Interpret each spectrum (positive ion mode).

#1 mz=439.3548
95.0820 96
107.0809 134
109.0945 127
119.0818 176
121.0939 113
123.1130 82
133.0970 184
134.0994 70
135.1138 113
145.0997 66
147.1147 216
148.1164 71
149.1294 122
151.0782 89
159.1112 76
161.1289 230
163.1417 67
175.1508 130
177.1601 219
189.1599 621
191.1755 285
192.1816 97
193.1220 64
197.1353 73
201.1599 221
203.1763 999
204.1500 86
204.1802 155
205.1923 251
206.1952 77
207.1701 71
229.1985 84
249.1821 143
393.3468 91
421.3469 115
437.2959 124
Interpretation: Composition C30H47O2+; not identified further. A better scan would help confirm this. Much of the strong signal is not assigned to this ion. RT 497 s.

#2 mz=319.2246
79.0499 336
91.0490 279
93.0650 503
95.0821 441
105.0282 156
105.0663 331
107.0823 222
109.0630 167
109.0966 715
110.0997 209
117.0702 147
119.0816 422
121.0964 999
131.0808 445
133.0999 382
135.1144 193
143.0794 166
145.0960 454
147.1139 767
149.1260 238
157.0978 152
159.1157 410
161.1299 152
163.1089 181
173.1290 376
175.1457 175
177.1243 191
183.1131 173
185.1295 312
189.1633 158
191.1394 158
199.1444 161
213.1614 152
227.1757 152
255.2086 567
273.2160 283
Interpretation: Neutral losses: CH2O2 + H2O to 255.2086. Fragments with one fitting formula: 159.1157 C12H15+, 117.0702 C9H9+. RT 374 s.

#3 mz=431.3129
93.0659 21
95.0792 37
97.0619 24
105.0621 32
113.0540 25
121.0974 59
123.1129 33
133.0980 99
137.0926 39
143.0810 27
147.1137 53
149.1289 51
157.0958 39
159.1130 99
160.1136 26
161.1295 221
162.1317 42
171.1153 54
173.1308 27
185.1275 28
197.1274 47
201.1621 46 C15H21+
203.1380 26
213.1585 84
214.1658 28
225.1565 22
253.1910 353
254.1958 86
255.2045 45
271.2031 999 C17H28NaO+
272.2072 176
273.2154 38
325.3211 30
355.2633 29
413.3033 79 C25H42NaO3+ (H2O lost)
414.3054 23
Interpretation: Tentative composition C25H44NaO4+. This ion alone may not settle the call. Confidence 0.59. RT 450 s.

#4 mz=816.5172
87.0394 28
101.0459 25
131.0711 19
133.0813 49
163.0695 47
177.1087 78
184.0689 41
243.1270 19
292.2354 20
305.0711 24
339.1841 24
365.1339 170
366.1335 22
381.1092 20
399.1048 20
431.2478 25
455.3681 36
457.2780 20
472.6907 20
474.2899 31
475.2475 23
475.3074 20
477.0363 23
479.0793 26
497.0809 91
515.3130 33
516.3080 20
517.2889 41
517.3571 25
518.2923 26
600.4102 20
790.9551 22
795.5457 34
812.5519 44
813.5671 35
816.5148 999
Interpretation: Tentative composition C46H75NO9P+. A better scan would help confirm this. RT 430 s.

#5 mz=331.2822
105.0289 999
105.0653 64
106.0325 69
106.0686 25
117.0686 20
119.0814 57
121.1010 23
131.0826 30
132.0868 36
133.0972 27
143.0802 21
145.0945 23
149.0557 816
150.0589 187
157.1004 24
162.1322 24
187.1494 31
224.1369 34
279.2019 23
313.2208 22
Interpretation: Composition C19H39O4+; not identified further. A better scan would help confirm this. Much of the strong signal is not assigned to this ion. RT 500 s.

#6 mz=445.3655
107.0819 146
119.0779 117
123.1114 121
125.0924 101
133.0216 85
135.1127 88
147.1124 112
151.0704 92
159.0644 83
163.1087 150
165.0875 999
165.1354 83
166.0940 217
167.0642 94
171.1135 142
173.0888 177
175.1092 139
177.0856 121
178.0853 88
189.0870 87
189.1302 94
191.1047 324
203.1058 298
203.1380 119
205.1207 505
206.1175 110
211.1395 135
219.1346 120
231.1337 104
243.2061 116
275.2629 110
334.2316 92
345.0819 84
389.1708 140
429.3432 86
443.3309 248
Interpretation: Composition C29H49O3+; not identified further. Much of the strong signal is not assigned to this ion. RT 518 s.

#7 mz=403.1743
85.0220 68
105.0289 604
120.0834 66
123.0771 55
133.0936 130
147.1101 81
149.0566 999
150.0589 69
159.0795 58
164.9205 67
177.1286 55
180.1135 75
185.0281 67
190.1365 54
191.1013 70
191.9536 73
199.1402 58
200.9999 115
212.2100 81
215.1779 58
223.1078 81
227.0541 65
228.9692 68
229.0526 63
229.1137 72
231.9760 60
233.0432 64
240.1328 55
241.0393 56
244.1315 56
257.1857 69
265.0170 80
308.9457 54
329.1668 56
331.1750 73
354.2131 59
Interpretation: Tentative composition C22H27O7+. This ion alone may not settle the call. Much of the strong signal is not assigned to this ion. RT 378 s.

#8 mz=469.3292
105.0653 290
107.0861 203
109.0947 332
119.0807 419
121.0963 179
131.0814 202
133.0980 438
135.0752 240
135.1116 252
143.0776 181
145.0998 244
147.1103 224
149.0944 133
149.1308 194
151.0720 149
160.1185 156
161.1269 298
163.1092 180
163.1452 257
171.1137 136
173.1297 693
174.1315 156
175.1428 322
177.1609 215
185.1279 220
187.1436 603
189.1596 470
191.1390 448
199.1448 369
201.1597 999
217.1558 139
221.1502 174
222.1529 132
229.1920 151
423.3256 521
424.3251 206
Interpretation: Composition C30H45O4+; not identified further. Much of the strong signal is not assigned to this ion. RT 396 s.

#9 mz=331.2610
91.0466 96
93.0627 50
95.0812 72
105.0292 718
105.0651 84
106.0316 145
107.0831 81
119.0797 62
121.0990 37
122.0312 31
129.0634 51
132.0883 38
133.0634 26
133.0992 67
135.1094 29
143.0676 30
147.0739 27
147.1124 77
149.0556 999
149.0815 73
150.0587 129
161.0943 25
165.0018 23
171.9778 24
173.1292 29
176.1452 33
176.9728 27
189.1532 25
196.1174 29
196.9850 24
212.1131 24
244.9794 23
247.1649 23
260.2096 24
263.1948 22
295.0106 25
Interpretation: Fragments with one fitting formula: 105.0651 C3H9N2O2+. RT 511 s.

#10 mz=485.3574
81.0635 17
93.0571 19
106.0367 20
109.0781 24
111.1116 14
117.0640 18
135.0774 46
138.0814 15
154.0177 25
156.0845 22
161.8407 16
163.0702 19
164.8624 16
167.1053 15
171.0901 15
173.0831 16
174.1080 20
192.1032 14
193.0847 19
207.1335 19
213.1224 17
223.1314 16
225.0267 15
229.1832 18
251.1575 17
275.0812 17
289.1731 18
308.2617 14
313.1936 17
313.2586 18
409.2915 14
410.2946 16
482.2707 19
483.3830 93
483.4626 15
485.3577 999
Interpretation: Tentative composition C29H50NaO4+. This ion alone may not settle the call. RT 517 s.

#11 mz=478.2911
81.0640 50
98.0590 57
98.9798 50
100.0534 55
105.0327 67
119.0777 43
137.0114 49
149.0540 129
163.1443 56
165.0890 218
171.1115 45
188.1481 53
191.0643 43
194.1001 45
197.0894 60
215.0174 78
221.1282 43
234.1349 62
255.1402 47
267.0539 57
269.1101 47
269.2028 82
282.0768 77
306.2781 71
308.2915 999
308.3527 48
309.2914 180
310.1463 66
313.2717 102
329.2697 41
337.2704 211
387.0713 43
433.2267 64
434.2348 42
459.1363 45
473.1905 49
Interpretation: Composition C23H45NO7P+; not identified further. A better scan would help confirm this. RT 392 s.

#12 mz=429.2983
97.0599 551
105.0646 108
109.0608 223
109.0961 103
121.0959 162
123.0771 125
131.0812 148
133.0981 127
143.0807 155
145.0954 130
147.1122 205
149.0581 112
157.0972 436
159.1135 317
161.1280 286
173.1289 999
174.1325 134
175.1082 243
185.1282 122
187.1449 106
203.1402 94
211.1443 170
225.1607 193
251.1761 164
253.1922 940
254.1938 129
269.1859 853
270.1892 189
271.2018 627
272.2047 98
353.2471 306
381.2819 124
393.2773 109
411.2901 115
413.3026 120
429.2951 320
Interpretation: Tentative composition C27H41O4+. Much of the strong signal is not assigned to this ion. RT 419 s.

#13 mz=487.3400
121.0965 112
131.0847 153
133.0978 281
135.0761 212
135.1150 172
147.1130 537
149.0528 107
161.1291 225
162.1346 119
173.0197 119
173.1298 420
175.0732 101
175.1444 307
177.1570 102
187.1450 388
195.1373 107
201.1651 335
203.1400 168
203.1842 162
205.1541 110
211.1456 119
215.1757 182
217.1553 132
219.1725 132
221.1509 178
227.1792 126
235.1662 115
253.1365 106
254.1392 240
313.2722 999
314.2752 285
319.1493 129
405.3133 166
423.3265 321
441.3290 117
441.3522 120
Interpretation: Ion C30H47O5+, likely [M+H]+ of C30H46O5; structure open. Much of the strong signal is not assigned to this ion. RT 397 s.

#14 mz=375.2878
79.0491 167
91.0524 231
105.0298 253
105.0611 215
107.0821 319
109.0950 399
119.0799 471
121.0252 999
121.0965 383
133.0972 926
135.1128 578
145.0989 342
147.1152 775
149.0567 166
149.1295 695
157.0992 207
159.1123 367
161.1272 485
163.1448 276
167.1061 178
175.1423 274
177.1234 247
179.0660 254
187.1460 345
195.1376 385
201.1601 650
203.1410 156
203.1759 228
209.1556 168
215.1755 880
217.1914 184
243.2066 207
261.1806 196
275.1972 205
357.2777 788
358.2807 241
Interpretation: Composition C24H39O3+; not identified further. Much of the strong signal is not assigned to this ion. RT 372 s.

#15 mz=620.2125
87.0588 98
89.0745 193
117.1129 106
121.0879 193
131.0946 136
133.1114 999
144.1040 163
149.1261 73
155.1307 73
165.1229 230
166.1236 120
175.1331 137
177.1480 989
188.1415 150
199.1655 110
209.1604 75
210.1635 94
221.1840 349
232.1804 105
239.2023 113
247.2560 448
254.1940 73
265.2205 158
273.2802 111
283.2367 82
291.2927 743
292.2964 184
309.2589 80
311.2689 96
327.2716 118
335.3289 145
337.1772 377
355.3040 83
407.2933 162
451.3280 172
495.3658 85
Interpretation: Fragments with one fitting formula: 165.1229 C6H17N2O3+, 117.1129 C4H13N4+. RT 407 s.

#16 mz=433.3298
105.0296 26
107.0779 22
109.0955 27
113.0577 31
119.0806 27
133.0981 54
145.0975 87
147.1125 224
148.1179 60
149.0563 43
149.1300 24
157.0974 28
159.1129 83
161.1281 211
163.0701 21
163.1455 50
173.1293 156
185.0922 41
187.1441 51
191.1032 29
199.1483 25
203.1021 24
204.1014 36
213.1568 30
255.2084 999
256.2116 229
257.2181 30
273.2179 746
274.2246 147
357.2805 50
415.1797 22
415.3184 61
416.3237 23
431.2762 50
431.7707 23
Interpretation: Fragments with one fitting formula: 161.1281 C7H17N2O2+, 147.1125 C6H15N2O2+. RT 439 s.

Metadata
Source: Homo sapiens
Mass spectrometer: maXis
Study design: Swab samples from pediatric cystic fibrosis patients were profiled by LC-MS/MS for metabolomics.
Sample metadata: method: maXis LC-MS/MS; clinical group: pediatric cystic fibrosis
Data set: Pediatric CF samples
